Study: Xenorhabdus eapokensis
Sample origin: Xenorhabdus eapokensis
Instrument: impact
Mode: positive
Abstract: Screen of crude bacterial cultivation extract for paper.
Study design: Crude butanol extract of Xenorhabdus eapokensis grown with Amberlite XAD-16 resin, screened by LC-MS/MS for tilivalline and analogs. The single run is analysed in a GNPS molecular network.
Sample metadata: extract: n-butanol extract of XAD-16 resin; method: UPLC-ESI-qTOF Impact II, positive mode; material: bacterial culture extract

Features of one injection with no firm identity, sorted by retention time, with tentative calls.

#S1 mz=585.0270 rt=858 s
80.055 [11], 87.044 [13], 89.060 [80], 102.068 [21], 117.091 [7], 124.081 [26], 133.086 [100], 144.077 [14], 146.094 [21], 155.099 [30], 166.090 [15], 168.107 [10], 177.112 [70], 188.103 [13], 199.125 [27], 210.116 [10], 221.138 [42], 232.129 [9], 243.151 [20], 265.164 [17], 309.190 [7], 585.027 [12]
Fragments with one fitting formula: 89.060 C4H9O2+, 87.044 C4H7O2+.

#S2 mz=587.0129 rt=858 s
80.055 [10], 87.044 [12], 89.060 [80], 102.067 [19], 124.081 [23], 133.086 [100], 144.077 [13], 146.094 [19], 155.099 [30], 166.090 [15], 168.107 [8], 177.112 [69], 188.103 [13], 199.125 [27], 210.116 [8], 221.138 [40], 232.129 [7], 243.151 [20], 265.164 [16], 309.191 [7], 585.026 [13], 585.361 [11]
Fragments with one fitting formula: 89.060 C4H9O2+, 87.044 C4H7O2+.

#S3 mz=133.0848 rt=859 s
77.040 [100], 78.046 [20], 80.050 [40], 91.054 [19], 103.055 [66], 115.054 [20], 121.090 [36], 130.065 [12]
No annotation.

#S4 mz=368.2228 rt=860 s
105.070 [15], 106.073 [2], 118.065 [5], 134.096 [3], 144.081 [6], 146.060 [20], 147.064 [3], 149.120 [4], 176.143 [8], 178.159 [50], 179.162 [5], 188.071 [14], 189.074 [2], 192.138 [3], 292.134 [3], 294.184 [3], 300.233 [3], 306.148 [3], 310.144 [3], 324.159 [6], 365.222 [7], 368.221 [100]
Fragments with one fitting formula: 118.065 C8H8N+. Tentative formulas, best first: C23H30NO3+ (score 0.17, explains 81%).

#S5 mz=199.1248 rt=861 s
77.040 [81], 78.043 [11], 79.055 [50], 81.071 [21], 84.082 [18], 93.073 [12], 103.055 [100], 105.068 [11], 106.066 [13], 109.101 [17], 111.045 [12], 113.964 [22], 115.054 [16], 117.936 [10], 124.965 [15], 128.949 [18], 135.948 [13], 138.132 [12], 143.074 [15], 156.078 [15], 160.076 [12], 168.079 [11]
Fragments with one fitting formula: 115.054 C9H7+, 109.101 C8H13+, 103.055 C8H7+, 81.071 C6H9+, 79.055 C6H7+.

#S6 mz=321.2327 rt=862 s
117.070 [4] C9H9+, 143.073 [3], 144.081 [100], 145.084 [11], 178.159 [39] C12H20N+ (C10H9N lost), 179.162 [5], 321.232 [3] C22H29N2+ (precursor)
Tentative composition C22H29N2+. (p = 0.80)

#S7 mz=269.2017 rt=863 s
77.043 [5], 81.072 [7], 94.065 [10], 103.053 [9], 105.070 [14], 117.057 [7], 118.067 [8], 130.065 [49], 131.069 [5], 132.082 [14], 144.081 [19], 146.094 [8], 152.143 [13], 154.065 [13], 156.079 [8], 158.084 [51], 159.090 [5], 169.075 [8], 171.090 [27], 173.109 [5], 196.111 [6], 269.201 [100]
Fragments with one fitting formula: 132.082 C9H10N+, 130.065 C9H8N+, 94.065 C6H8N+. Tentative formulas, best first: C18H25N2+ (score 0.36, explains 78%).

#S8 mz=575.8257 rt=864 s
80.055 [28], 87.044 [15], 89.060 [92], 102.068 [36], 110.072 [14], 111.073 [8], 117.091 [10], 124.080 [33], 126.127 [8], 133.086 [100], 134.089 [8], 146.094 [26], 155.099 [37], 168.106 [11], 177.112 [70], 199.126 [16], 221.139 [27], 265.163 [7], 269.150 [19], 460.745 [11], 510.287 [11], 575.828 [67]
Fragments with one fitting formula: 126.127 C8H16N+, 89.060 C4H9O2+, 87.044 C4H7O2+.

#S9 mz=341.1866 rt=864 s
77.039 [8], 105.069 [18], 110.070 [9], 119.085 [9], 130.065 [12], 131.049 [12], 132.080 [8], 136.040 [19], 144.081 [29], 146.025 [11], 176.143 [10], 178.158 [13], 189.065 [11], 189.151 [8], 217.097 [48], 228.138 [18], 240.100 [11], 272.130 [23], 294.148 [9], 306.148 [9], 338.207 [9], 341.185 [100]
Mass differences fit H2O + NH3 to 306.148. Tentative formulas, best first: C20H25N2O3+ (score 0.50, explains 87%). Top candidate: [M+H]+ of C20H24N2O3. Under C20H25N2O3+: assigned ions: 306.148 C20H20NO2+, 294.148 C19H20NO2+, 240.100 C15H14NO2+, 228.138 C15H18NO+, 217.097 C12H13N2O2+, 189.065 C10H9N2O2+, 178.158 C12H20N+, 176.143 C12H18N+, 136.040 C7H6NO2+, 132.080 C9H10N+, 131.049 C9H7O+, 130.065 C9H8N+, 119.085 C9H11+, 105.069 C8H9+, 77.039 C6H5+.

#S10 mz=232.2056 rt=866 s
85.028 [9], 91.055 [8] C7H7+ (C9H19N lost), 93.070 [10] C7H9+ (C9H17N lost), 105.071 [17] C8H9+ (C8H17N lost), 108.081 [11] C7H10N+ (C9H16 lost), 110.097 [10] C7H12N+ (C9H14 lost), 120.082 [11] C8H10N+ (C8H16 lost), 134.096 [14], 146.097 [15] C10H12N+ (C6H14 lost), 148.111 [61] C10H14N+ (C6H12 lost), 149.119 [39], 152.107 [27], 160.111 [39] C11H14N+ (C5H12 lost), 162.128 [100] C11H16N+ (C5H10 lost), 163.135 [18], 172.112 [9], 174.128 [41] C12H16N+ (C4H10 lost), 175.133 [9], 176.143 [18] C12H18N+ (C4H8 lost), 188.143 [38] C13H18N+ (C3H8 lost), 189.146 [8], 232.205 [98] C16H26N+ (precursor)
Tentative composition C16H26N+. (p = 0.88)

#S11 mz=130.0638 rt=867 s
77.040 [100] C6H5+ (C3H3N lost), 78.053 [16], 84.080 [7], 90.904 [12], 95.049 [25], 103.055 [62] C8H7+ (HCN lost), 105.046 [11], 115.962 [8], 118.971 [7], 130.065 [32] C9H8N+ (precursor)
Tentative composition C9H8N+. (p = 0.76)

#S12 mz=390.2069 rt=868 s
77.039 [2] C6H5+, 79.055 [8] C6H7+, 103.054 [15] C8H7+, 104.057 [1], 105.070 [2] C8H9+, 107.049 [10] C7H7O+, 121.064 [1], 131.050 [7] C9H7O+, 212.106 [4] C14H14NO+ (C11H14O2 lost), 213.110 [1], 226.123 [2] C15H16NO+ (C10H12O2 lost), 242.154 [34] C16H20NO+ (C9H8O2 lost), 243.157 [5], 270.113 [2] C16H16NO3+ (C9H12 lost), 299.151 [2], 360.160 [3] C23H22NO3+ (C2H6 lost), 390.206 [100] C25H28NO3+ (precursor)
Tentative composition C25H28NO3+. (p = 0.75)

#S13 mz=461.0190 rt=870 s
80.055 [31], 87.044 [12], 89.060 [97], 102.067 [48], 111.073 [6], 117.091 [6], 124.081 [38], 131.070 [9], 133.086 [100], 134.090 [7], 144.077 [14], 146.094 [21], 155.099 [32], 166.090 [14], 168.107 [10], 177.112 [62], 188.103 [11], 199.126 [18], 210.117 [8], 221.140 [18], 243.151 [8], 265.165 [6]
Fragments with one fitting formula: 89.060 C4H9O2+, 87.044 C4H7O2+.

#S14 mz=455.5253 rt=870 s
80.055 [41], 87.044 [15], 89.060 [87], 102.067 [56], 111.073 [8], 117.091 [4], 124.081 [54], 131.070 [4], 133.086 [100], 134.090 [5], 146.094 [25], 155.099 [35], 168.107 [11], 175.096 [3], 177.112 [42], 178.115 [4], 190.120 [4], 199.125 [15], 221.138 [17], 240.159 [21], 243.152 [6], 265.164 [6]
Fragments with one fitting formula: 89.060 C4H9O2+, 87.044 C4H7O2+.

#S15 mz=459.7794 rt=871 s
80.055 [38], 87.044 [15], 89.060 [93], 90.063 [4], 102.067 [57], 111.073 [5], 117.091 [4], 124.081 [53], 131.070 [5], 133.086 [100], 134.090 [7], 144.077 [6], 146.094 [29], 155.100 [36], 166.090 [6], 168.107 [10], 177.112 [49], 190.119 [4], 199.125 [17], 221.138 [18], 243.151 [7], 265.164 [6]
Fragments with one fitting formula: 89.060 C4H9O2+, 87.044 C4H7O2+.

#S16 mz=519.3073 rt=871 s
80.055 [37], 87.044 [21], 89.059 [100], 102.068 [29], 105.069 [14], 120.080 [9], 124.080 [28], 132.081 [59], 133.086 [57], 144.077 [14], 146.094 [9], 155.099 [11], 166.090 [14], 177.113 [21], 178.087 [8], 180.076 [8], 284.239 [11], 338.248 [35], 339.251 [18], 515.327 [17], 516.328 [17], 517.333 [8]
Fragments with one fitting formula: 132.081 C9H10N+, 89.059 C4H9O2+, 87.044 C4H7O2+.

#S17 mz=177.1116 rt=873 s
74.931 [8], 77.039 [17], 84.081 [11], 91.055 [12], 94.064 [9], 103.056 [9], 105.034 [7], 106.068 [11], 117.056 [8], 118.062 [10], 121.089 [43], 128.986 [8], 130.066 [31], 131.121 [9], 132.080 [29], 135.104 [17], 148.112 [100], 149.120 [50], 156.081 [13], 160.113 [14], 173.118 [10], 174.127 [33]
Fragments with one fitting formula: 84.081 C5H10N+.

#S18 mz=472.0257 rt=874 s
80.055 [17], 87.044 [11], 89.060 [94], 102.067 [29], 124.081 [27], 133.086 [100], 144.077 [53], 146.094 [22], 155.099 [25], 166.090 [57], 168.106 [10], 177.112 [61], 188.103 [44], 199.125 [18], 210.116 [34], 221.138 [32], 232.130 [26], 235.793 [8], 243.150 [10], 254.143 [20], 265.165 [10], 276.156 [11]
Fragments with one fitting formula: 89.060 C4H9O2+, 87.044 C4H7O2+.

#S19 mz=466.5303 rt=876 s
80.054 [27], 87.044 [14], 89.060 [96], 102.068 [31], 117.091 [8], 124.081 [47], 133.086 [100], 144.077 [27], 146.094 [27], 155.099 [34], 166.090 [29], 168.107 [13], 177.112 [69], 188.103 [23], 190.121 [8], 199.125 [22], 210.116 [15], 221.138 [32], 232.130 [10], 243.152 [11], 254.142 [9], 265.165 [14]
Fragments with one fitting formula: 89.060 C4H9O2+, 87.044 C4H7O2+.

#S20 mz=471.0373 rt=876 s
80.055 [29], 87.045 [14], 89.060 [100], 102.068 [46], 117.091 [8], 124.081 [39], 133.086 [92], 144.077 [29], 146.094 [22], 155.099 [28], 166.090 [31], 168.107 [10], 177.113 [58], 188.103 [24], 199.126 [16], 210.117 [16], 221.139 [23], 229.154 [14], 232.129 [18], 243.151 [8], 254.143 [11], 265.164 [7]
Fragments with one fitting formula: 89.060 C4H9O2+, 87.045 C4H7O2+.

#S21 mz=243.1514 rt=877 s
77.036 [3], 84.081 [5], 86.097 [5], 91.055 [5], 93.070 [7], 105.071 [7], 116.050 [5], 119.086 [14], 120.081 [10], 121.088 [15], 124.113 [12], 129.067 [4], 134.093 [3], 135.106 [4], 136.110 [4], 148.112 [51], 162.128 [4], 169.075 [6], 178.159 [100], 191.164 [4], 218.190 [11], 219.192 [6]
Fragments with one fitting formula: 148.112 C10H14N+, 124.113 C8H14N+, 120.081 C8H10N+, 119.086 C9H11+, 93.070 C7H9+, 84.081 C5H10N+. Tentative formulas, best first: C12H23N2OS+ (score 0.41, explains 75%).

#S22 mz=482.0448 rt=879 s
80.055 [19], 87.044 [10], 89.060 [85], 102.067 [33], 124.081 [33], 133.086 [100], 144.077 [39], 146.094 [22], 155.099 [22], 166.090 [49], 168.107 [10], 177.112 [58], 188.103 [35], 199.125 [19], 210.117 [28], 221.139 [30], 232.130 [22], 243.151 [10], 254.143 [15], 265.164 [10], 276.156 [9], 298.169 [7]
Fragments with one fitting formula: 89.060 C4H9O2+, 87.044 C4H7O2+.
